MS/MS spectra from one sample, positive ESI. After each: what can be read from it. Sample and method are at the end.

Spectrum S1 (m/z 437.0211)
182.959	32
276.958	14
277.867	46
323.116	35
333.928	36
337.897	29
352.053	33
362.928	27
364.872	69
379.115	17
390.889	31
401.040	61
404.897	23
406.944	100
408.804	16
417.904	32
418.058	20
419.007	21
Likely inorganic or metal-containing ion. Confidence 0.65. Observed at 5.6 min.

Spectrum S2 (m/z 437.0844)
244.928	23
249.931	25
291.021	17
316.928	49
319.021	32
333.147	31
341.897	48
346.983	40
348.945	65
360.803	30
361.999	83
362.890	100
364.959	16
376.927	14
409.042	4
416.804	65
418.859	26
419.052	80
Likely inorganic or metal-containing ion. Confidence 0.65. Observed at 5.9 min.

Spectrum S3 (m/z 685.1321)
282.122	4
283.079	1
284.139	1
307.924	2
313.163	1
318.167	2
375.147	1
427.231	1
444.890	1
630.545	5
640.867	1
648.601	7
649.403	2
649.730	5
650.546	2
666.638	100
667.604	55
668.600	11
Likely inorganic or metal-containing ion. Confidence 0.65. Observed at 11.5 min.

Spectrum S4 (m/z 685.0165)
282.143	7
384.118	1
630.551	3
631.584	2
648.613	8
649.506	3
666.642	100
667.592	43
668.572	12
Likely inorganic or metal-containing ion. This scan alone may not settle the call. Confidence 0.73. Observed at 12.0 min.

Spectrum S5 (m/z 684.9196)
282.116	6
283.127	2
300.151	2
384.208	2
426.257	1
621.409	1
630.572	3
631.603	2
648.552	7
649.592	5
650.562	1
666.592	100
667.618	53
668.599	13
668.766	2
Likely inorganic or metal-containing ion. Confidence 0.65. Observed at 17.0 min.

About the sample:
Sample origin: Fungi
Instrument: amaZon X
Preparation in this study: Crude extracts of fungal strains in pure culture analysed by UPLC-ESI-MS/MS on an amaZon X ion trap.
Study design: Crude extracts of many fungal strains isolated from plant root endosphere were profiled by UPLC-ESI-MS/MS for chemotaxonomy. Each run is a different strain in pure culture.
Sample metadata: method: UPLC-ESI-MS/MS, amaZon X; setting: root endosphere isolate; material: crude extract of pure fungal culture
Data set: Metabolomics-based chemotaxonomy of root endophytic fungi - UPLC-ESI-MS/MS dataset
